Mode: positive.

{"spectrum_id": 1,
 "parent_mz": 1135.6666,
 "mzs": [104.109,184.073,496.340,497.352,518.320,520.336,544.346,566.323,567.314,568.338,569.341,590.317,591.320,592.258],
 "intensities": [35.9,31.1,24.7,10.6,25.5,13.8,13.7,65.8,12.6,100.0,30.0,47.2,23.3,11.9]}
Ion formula probably C60H101N2O14P2+. A better scan would help confirm this. Much of the strong signal is not assigned to this ion. RT 6.5 min.

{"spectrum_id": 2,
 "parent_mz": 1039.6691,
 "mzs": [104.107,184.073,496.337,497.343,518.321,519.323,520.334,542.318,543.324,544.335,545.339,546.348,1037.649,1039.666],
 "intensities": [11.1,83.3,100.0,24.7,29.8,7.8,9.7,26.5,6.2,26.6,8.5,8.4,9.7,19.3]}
Likely the lipid LPC 18:2 (C26H50NO7P, [2M+H]+). This ion alone may not settle the call. Estimated probability 0.81. RT 6.5 min.
Peak assignments: 1039.666 precursor; 104.107 C5H14NO+

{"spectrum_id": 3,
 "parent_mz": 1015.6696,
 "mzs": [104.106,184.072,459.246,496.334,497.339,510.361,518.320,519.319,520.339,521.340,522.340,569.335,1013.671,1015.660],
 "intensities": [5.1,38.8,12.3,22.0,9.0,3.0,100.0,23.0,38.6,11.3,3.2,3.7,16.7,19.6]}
Tentatively the lipid LPC 17:1 (C25H50NO7P, [2M+H]+). This ion alone may not settle the call. Estimated probability 0.59. RT 6.5 min.

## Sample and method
Species: Mus musculus
Mass spectrometer: maXis 4G
Study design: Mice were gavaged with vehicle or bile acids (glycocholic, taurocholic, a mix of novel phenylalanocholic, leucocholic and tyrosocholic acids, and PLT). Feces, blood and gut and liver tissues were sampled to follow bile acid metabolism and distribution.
Sample metadata: material: liver; treatment: glycocholic acid gavage; extract: methanol-water (7:3)
Dataset: Bile acids gavage experiment
